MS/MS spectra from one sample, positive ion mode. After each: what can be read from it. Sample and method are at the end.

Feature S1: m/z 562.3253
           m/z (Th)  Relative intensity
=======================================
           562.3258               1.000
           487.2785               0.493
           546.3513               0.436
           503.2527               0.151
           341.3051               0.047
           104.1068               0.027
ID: Precursor loses C3H9N to 503.2527. By mass alone: 104.1068 C5H14NO+. RT = 154 s

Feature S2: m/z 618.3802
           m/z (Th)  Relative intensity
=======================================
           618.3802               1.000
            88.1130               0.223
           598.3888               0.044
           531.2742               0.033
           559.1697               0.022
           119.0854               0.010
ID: Candidate ion formulas, none certain: C38H52NO6+ (score 0.11, explains 69%). By mass alone: 88.1130 C5H14N+. RT = 130 s

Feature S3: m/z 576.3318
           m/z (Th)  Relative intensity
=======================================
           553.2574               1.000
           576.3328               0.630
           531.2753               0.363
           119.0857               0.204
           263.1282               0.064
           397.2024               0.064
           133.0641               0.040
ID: Precursor loses C2H7N to 531.2753. By mass alone: 119.0857 C9H11+. RT = 133 s

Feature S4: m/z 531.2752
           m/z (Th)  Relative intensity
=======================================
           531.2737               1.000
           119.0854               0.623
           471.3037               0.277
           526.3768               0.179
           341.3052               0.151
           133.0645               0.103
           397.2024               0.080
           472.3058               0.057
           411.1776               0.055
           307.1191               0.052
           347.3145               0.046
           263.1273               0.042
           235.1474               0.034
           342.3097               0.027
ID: Best ion formula, uncertain: C33H39O6+. Another ion of the same compound would help confirm this. Confidence 0.86. RT = 135 s.
Fragment ions: 119.0854 C9H11+; 133.0645 C9H9O+; 235.1474 C18H19+; 263.1273 C15H19O4+; 307.1191 C16H19O6+; 397.2024 C24H29O5+; 411.1776 C24H27O6+; 531.2737 precursor

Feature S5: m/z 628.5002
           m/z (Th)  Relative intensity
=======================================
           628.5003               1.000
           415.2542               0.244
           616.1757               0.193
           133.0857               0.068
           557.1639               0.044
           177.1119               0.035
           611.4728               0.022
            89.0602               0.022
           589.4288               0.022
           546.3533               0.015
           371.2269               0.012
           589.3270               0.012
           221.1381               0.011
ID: [M+NH4]+ of C32H66O10; a weak lead is CCCCCCCCCCCCCCOCCOCCOCCOCCOCCOCCOCCOCCOCCO or something close to it. Class: Organooxygen compounds. Confidence 0.51. RT = 138 s.
Fragment ions: 89.0602 C4H9O2+; 133.0857 C6H13O3+; 177.1119 C8H17O4+; 221.1381 C10H21O5+; 371.2269 C16H35O9+; 415.2542 C18H39O10+; 611.4728 C32H67O10+; 628.5003 precursor
Chance of each structure for C32H66O10 [M+NH4]+: CCCCCCCCCCCCCCOCCOCCOCCOCCOCCOCCOCCOCCOCCO, p=40%; CCCCCCCCCCCCC(C)OCCOCCOCCOCCOCCOCCOCCOCCOCCO (in silico), p=4%; other, p=56%

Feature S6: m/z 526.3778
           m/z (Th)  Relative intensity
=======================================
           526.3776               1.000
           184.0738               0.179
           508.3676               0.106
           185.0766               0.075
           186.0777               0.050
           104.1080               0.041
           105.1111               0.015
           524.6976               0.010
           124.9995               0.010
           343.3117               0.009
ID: Best ion formula, uncertain: C26H55NO7P+. What was isolated is the M+2 isotope of that ion. RT = 144 s

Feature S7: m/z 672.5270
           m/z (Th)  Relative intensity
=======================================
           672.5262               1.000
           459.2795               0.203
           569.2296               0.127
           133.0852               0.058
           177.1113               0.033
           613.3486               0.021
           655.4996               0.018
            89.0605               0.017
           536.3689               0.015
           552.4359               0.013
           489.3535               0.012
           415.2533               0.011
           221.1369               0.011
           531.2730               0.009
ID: Ion C34H74NO11+, likely [M+NH4]+ of C34H70O11; structure open. Confidence 0.86. RT = 135 s.
Fragment ions: 89.0605 C4H9O2+; 133.0852 C6H13O3+; 177.1113 C8H17O4+; 221.1369 C10H21O5+; 415.2533 C18H39O10+; 459.2795 C20H43O11+; 655.4996 C34H71O11+; 672.5262 precursor
Chance of each structure for C34H70O11 [M+NH4]+: CCCCCCCCCCCCCCOCCOCCOCCOCCOCCOCCOCCOCCOCCOCCO, p=28%; CCCCCCCCCCCCC(C)OCCOCCOCCOCCOCCOCCOCCOCCOCCOCCO (in silico), p=4%; other, p=68%

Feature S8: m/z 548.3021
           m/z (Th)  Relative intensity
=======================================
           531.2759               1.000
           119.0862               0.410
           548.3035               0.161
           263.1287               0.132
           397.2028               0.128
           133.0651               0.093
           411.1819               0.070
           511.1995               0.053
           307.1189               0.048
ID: Ion C33H42NO6+, likely [M+NH4]+ of C33H38O6; structure open. Confidence 0.90. RT = 133 s.
Fragment ions: 119.0862 C9H11+; 133.0651 C9H9O+; 263.1287 C15H19O4+; 307.1189 C16H19O6+; 397.2028 C24H29O5+; 411.1819 C24H27O6+; 531.2759 C33H39O6+; 548.3035 precursor

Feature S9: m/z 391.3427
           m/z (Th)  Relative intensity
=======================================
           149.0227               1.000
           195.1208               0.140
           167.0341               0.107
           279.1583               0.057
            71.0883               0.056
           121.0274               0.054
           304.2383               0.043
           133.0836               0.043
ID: Best ion formula, uncertain: C22H47O5+. This scan alone may not settle the call. RT = 157 s

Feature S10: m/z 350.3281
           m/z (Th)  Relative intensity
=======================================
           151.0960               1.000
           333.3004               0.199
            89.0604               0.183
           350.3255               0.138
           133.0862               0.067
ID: [M+NH4]+ of C19H40O4; a weak lead is 2-[2-(2-tridecoxyethoxy)ethoxy]ethanol, CCCCCCCCCCCCCOCCOCCOCCO or something close to it. Class: Organooxygen compounds. Confidence 0.51. RT = 137 s.
Fragment ions: 151.0960 C6H15O4+; 333.3004 C19H41O4+; 350.3255 precursor
Chance of each structure for C19H40O4 [M+NH4]+: 2-[2-(2-tridecoxyethoxy)ethoxy]ethanol, CCCCCCCCCCCCCOCCOCCOCCO, p=51%; other, p=49%

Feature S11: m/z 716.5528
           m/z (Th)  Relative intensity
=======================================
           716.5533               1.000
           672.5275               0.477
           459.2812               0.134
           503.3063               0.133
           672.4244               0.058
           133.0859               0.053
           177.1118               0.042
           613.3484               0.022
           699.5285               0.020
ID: Best ion formula, uncertain: C36H78NO12+. RT = 136 s

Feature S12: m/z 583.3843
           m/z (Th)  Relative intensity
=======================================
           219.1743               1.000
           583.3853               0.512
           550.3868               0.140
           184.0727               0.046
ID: Best ion formula, uncertain: C33H51N4O5+. Confidence 0.57. RT = 155 s.
Fragment ions: 219.1743 C15H23O+; 583.3853 precursor
Chance of each structure for C33H47N3O5 [M+NH4]+: CC(C)(C)c1cc(Cn2c(=O)[nH]c(=O)n(Cc3cc(C(C)(C)C)c(O)c(C(C)(C)C)c3)c2=O)cc(C(C)(C)C)c1O, p=46%; other, p=54%

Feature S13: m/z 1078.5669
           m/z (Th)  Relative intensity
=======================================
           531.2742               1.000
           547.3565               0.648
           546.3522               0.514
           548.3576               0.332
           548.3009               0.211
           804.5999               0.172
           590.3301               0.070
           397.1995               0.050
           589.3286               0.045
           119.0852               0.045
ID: Best ion formula, uncertain: C66H80NO12+. Another ion of the same compound would help confirm this. Some main peaks are unassigned, so the spectrum may be mixed. RT = 133 s

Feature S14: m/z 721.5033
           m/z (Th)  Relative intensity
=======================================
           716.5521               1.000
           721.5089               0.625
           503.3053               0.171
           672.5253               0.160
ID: Best ion formula, uncertain: C36H74NaO12+. Another ion of the same compound would help confirm this. Some main peaks are unassigned, so the spectrum may be mixed. RT = 136 s

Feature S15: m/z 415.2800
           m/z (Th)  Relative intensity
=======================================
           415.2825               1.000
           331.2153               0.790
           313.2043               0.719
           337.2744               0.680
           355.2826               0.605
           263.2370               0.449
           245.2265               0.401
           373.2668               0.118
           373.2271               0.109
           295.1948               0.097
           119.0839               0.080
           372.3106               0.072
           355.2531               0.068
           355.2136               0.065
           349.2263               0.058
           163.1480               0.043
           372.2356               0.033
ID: Candidate ion formulas, none certain: C21H39N2O6+ (score 0.17, explains 81%). By mass alone: 163.1480 C12H19+. RT = 134 s

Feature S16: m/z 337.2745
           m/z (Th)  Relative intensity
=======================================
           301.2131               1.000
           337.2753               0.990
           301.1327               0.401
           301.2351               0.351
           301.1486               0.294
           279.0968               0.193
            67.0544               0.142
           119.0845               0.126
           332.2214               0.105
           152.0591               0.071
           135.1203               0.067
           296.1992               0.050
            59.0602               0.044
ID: Best ion formula, uncertain: C21H37O3+. This scan alone may not settle the call. Some main peaks are unassigned, so the spectrum may be mixed. RT = 134 s

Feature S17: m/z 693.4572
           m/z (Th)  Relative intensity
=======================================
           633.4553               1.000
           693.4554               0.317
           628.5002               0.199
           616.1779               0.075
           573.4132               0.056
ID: Best ion formula, uncertain: C34H70KO11+. Another ion of the same compound would help confirm this. RT = 138 s

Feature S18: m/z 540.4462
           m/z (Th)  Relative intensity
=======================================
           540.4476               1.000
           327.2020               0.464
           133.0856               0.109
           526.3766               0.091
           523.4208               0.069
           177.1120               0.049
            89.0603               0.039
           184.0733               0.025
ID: Ion C28H62NO8+, likely [M+NH4]+ of C28H58O8; structure open. Confidence 0.86. RT = 145 s.
Fragment ions: 327.2020 C14H31O8+; 523.4208 C28H59O8+; 540.4476 precursor
Chance of each structure for C28H58O8 [M+NH4]+: CCCCCCCCCCCCCCOCCOCCOCCOCCOCCOCCOCCO, p=26%; CCCCCCCCCCCCC(C)OCCOCCOCCOCCOCCOCCOCCO (in silico), p=6%; other, p=68%

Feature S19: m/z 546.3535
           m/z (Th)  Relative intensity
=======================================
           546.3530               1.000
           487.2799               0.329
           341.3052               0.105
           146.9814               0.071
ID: Probably LPC 18:0, C26H54NO7P, as [M+Na]+. Confidence 0.74. RT = 137 s.
Fragment ions: 146.9814 C2H5NaO4P+; 341.3052 C21H41O3+; 487.2799 C23H45NaO7P+; 546.3530 precursor

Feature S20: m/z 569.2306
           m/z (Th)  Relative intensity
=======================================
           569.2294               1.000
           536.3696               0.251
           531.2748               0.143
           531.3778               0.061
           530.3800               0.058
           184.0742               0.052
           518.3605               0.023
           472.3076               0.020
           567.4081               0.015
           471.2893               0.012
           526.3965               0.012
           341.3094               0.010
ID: Best ion formula, uncertain: C33H38KO6+. Another ion of the same compound would help confirm this. RT = 135 s

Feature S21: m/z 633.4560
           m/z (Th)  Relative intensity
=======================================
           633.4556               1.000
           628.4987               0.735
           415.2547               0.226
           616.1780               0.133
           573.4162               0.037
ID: Best ion formula, uncertain: C32H66NaO10+. Another ion of the same compound would help confirm this. RT = 138 s

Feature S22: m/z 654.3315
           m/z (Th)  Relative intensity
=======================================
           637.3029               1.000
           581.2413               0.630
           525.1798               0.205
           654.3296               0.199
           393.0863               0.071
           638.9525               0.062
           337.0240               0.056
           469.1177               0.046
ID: [M+NH4]+ of C33H50O8P2; best candidate, uncertain: CC(C)(C)c1ccc(OP2(=O)OCC3(CO2)COP(=O)(Oc2ccc(C(C)(C)C)cc2C(C)(C)C)OC3)c(C(C)(C)C)c1. Confidence 0.63. RT = 156 s.
Fragment ions: 393.0863 C15H23O8P2+; 469.1177 C21H27O8P2+; 525.1798 C25H35O8P2+; 581.2413 C29H43O8P2+; 637.3029 C33H51O8P2+; 654.3296 precursor
Chance of each structure for C33H50O8P2 [M+NH4]+: CC(C)(C)c1ccc(OP2(=O)OCC3(CO2)COP(=O)(Oc2ccc(C(C)(C)C)cc2C(C)(C)C)OC3)c(C(C)(C)C)c1, p=63%; other, p=37%

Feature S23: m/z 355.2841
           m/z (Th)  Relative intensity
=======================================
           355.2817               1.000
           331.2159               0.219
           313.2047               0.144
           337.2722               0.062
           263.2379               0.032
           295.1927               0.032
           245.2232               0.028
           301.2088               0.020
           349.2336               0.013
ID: Best ion formula, uncertain: C19H40NaO4+. Another ion of the same compound would help confirm this. RT = 134 s

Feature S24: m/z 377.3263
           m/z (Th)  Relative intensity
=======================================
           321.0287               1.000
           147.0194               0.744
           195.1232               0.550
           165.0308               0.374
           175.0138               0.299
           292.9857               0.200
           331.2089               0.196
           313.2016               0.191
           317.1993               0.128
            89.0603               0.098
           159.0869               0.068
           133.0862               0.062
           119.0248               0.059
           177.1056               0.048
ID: Ion C21H45O5+, likely [M+H]+ of C21H44O5; structure open. RT = 131 s

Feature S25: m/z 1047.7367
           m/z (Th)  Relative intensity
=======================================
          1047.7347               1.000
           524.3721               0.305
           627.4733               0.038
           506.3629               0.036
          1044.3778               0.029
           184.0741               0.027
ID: Composition C52H109N2O14P2+; not identified further. RT = 144 s

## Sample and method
Organism or sample type: Mus musculus
Study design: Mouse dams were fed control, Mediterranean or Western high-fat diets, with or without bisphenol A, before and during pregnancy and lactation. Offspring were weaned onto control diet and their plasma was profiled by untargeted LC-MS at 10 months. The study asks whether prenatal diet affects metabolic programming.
Sample metadata: time: 10 months; treatment: maternal Western diet plus BPA; material: plasma
Project: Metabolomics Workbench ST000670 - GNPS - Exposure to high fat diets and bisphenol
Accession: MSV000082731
